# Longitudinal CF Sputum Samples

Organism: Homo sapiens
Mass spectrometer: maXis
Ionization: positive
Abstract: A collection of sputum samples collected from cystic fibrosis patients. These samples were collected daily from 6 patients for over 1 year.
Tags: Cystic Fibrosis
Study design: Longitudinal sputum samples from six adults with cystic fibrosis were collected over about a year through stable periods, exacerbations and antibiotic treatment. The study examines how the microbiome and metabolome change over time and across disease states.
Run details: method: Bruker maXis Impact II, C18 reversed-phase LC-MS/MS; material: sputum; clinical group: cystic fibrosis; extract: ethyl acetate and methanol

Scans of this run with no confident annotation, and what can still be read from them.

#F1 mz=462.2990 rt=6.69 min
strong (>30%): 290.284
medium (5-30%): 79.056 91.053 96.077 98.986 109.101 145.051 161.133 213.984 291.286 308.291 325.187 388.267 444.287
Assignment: A weak lead: LPE O-18:3, C23H44NO6P, [M+H]+. This scan alone may not settle the call. Confidence 0.54.
Peak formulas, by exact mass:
  91.053 C7H7+
  109.101 C8H13+
  290.284 C20H36N+ (C3H9O6P lost)
  444.287 C23H43NO5P+ (H2O lost)

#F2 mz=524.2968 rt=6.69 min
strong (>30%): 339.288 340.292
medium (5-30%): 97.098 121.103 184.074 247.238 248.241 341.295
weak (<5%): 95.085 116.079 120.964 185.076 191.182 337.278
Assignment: Probably LPS 18:1, C24H46NO9P, as [M+H]+. Confidence 0.75.
Peak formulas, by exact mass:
  339.288 C21H39O3+ (C3H8NO6P lost)

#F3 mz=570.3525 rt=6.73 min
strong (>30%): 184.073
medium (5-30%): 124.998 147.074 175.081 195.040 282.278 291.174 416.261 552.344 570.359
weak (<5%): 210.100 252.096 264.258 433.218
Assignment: Tentative composition C30H53NO7P+. Confidence 0.57.
Peak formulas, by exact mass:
  282.278 C18H36NO+
  291.174 C21H23O+
  552.344 C30H51NO6P+ (H2O lost)
  570.359 precursor

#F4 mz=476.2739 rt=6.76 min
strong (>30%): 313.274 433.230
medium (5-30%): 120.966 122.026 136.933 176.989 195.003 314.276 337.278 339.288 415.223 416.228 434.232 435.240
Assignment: A weak lead: LPE 16:0, C21H44NO7P, [M+Na]+. Confidence 0.64.
Peak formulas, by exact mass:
  195.003 C3H9NaO6P+
  313.274 C19H37O3+ (C2H7NNaO4P lost)
  415.223 C19H37NaO6P+ (C2H7NO lost)
  433.230 C19H39NaO7P+ (C2H5N lost)

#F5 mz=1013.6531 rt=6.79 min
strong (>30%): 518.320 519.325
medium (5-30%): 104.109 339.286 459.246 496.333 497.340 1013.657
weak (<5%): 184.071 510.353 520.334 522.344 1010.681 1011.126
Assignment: Tentative composition C48H100N2NaO14P2+. Confidence 0.74.
Peak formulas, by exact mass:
  339.286 C19H40NaO3+
  518.320 C24H50NNaO7P+
  1013.657 precursor

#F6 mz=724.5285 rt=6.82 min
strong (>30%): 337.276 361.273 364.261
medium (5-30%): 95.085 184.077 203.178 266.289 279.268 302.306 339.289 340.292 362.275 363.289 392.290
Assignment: Tentative composition C41H75NO7P+. Class: Glycerophospholipids. Confidence 0.64.
Peak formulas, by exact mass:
  95.085 C7H11+
  203.178 C15H23+
  279.268 C19H35O+
  337.276 C24H35N+•
  339.289 C21H39O3+
  361.273 C23H37O3+
  363.289 C23H39O3+
  364.261 C18H39NO4P+
  392.290 C20H43NO4P+

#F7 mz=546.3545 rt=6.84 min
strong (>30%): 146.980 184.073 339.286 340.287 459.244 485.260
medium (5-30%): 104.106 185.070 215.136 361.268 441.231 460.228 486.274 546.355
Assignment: Likely formula C28H52NO7P ([M+H]+, ion C28H53NO7P+).

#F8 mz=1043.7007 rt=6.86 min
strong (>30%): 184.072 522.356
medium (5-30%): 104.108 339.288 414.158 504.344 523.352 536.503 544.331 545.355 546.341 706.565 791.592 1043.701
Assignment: Tentative composition C52H105N2O14P2+. This scan alone may not settle the call. Much of the strong signal is not assigned to this ion.

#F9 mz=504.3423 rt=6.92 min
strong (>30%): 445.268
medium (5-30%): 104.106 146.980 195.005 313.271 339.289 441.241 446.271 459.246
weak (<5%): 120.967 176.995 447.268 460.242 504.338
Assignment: Tentative composition C24H52NNaO6P+. Confidence 0.51.
Peak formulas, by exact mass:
  104.106 C5H14NO+
  339.289 C21H39O3+ (C3H13NNaO3P lost)
  445.268 C21H43NaO6P+ (C3H9N lost)
  504.338 precursor

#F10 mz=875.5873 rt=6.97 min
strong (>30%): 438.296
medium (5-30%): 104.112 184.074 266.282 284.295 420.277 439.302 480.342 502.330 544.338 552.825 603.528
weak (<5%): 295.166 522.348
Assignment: Tentative composition C42H89N2O12P2+. Another ion of the same compound would help confirm this. Confidence 0.64.
Peak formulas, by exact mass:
  284.295 C18H38NO+
  295.166 C13H28O5P+
  420.277 C21H44NO3P2+
  438.296 C21H45NO6P+
  603.528 C34H71N2O6+

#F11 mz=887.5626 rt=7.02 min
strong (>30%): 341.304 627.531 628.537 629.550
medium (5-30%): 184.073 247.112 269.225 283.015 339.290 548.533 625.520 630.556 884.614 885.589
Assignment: Tentative composition C47H84O13P+.

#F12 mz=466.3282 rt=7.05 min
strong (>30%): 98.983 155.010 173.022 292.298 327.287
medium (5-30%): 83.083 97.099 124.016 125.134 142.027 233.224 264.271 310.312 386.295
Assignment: Tentative composition C23H49NO6P+.

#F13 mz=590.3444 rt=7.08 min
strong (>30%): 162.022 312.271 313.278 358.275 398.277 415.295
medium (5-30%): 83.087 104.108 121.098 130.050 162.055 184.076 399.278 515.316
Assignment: Likely formula C28H51N3O8S ([M+H]+, ion C28H52N3O8S+). This scan alone may not settle the call. Confidence 0.87.
Peak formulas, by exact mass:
  130.050 C5H8NO3+
  162.022 C5H8NO3S+
  162.055 C9H8NO2+
  312.271 C19H38NS+
  358.275 C23H36NO2+
  398.277 C21H38N2O5+•
  415.295 C25H39N2O3+ (C3H13NO5S lost)

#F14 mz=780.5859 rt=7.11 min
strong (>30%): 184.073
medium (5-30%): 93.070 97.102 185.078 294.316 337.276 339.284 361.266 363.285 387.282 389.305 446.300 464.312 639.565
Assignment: Tentative composition C45H83NO7P+. Class: Glycerophospholipids. This scan alone may not settle the call. Confidence 0.81.
Peak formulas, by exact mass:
  93.070 C7H9+
  389.305 C25H41O3+
  464.312 C23H47NO6P+

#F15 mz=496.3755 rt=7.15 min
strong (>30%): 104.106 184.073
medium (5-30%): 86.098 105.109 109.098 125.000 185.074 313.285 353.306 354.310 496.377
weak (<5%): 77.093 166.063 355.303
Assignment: Likely formula C25H54NO6P ([M+H]+, ion C25H55NO6P+). Class: Glycerophospholipids. This scan alone may not settle the call. Confidence 0.78.
Peak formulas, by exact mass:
  104.106 C5H14NO+
  125.000 C2H6O4P+
  353.306 C22H41O3+ (C3H14NO3P lost)
  496.377 precursor

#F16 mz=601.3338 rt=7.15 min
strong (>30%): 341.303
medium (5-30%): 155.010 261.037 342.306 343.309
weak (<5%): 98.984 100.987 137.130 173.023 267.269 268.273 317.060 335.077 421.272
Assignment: A weak lead: LPI 18:0, C27H53O12P, [M+H]+. Confidence 0.69.
Peak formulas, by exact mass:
  98.984 H4O4P+
  155.010 C3H8O5P+
  261.037 C6H14O9P+
  341.303 C21H41O3+

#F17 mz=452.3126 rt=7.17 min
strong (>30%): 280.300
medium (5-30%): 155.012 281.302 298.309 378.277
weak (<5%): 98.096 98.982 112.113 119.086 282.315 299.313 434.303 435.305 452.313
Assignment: A weak lead: LPE O-17:1, C22H46NO6P, [M+H]+. Confidence 0.63.
Peak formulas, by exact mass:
  280.300 C19H38N+ (C3H9O6P lost)
  298.309 C19H40NO+ (C3H7O5P lost)
  378.277 C19H41NO4P+ (C3H6O2 lost)
  452.313 precursor

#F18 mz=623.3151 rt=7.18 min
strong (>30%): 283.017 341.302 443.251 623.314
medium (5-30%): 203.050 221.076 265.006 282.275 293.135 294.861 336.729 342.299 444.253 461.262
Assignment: Ion formula C27H53NaO12P+; adduct and structure open. This scan alone may not settle the call.

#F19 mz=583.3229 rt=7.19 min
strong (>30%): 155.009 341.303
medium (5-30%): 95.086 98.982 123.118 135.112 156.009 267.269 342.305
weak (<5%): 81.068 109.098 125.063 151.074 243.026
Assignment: Tentative composition C27H52O11P+. This scan alone may not settle the call. Confidence 0.81.
Peak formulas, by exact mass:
  95.086 C7H11+
  155.009 C3H8O5P+
  243.026 C6H12O8P+

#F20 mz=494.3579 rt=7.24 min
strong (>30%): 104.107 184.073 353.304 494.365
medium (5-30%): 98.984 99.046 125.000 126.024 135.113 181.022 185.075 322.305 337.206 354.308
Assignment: Tentative composition C25H53NO6P+. Confidence 0.59.
Peak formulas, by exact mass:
  98.984 H4O4P+
  104.107 C5H14NO+
  125.000 C2H6O4P+
  353.304 C22H41O3+ (C3H12NO3P lost)
  494.365 precursor

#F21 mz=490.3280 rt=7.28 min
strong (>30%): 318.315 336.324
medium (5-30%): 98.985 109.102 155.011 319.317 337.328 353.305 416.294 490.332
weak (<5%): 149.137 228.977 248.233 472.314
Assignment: Likely formula C25H48NO6P ([M+H]+, ion C25H49NO6P+). Class: Glycerophospholipids. Confidence 0.83.
Peak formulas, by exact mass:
  98.985 H4O4P+
  155.011 C3H8O5P+
  318.315 C22H40N+ (C3H9O6P lost)
  336.324 C22H42NO+ (C3H7O5P lost)
  353.305 C22H41O3+ (C3H8NO3P lost)
  490.332 precursor
Ranked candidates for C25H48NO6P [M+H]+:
  CCC=CCC=CCC=CCCCCCCCCCCNCCOP(=O)(O)OCC(O)CO (in silico) 0.06
  CCCCCCCCC=CCCCCCCCCC#COCC(O)COP(=O)(O)OCCN 0.04
  something else 0.90

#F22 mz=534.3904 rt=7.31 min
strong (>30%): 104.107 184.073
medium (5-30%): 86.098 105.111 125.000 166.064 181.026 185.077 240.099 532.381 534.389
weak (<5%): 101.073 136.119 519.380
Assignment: Likely formula C28H56NO6P ([M+H]+, ion C28H57NO6P+). Class: Glycerophospholipids. Confidence 0.91.
Peak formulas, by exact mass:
  104.107 C5H14NO+
  125.000 C2H6O4P+
  181.026 C5H10O5P+
  240.099 C8H19NO5P+
  534.389 precursor

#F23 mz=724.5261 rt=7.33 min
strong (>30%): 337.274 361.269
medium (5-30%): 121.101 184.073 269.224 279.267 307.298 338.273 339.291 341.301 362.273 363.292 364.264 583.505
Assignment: Ion formula C41H75NO7P+; adduct and structure open. Class: Glycerophospholipids. Confidence 0.99.
Peak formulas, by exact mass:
  121.101 C9H13+
  279.267 C19H35O+
  307.298 C21H39O+
  337.274 C21H37O3+
  339.291 C24H37N+•
  363.292 C26H37N+•
  583.505 C39H67O3+ (C2H8NO4P lost)

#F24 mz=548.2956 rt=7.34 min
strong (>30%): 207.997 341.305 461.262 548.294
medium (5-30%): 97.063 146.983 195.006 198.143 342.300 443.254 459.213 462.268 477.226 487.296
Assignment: Probably LPS 18:0, C24H48NO9P, as [M+Na]+. Confidence 0.76.
Peak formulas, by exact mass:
  207.997 C3H8NNaO6P+
  341.305 C21H41O3+
  342.300 C20H40NO3+
  459.213 C20H37NaO8P+ (C4H11NO lost)
  461.262 C21H43NaO7P+ (C3H5NO2 lost)
  548.294 precursor

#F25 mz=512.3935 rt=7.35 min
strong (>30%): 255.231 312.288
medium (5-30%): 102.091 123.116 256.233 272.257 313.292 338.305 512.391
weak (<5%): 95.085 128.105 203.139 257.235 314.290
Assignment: Tentative composition C29H54NO6+. This scan alone may not settle the call. Confidence 0.79.
Peak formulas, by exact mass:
  102.091 C5H12NO+
  123.116 C9H15+
  255.231 C16H31O2+
  272.257 C16H34NO2+
  312.288 C19H38NO2+
  338.305 C21H40NO2+ (C8H14O4 lost)
  512.391 precursor

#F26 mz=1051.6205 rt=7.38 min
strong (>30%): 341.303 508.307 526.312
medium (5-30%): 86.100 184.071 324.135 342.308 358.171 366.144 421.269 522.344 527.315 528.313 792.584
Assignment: Ion formula C48H97N2O18P2+; adduct and structure open. This scan alone may not settle the call. Much of the strong signal is not assigned to this ion.

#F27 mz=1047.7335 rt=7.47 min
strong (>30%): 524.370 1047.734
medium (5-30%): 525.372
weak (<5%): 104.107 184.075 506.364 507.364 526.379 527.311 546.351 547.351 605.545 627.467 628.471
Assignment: Ion formula C52H109N2O14P2+; adduct and structure open. Much of the strong signal is not assigned to this ion.

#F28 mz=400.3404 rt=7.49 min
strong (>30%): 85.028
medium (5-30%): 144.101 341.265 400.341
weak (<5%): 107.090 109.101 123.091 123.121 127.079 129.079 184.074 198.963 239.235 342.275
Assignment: Ion formula C23H46NO4+; adduct and structure open. Class: Fatty Acyls. This scan alone may not settle the call. Confidence 0.98.
Peak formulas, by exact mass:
  85.028 C4H5O2+
  144.101 C7H14NO2+
  400.341 precursor

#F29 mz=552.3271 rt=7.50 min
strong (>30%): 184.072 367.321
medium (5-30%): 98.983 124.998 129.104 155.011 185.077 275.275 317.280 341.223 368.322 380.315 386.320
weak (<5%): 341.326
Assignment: Likely formula C26H50NO9P ([M+H]+, ion C26H51NO9P+). This scan alone may not settle the call. Confidence 0.73.
Peak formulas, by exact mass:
  155.011 C3H8O5P+
  341.223 C19H34O3P+
  367.321 C23H43O3+ (C3H8NO6P lost)
  380.315 C23H42NO3+ (C3H9O6P lost)
Ranked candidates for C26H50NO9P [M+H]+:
  CCCCCCCCC=CCCCCCCCC(=O)OCC(COCC)OP(=O)(O)OCC(N)C(=O)O 0.15
  something else 0.85
